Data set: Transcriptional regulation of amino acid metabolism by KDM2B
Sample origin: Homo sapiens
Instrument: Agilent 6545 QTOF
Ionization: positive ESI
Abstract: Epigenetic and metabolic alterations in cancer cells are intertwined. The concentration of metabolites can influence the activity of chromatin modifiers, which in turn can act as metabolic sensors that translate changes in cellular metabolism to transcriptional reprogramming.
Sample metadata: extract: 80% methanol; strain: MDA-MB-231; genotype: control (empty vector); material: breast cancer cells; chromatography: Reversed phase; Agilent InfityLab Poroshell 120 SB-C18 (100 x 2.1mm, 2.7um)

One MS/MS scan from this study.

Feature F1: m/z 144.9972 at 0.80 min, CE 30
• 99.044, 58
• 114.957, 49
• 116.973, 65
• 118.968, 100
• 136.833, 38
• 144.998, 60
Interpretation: Likely inorganic or metal-containing ion.
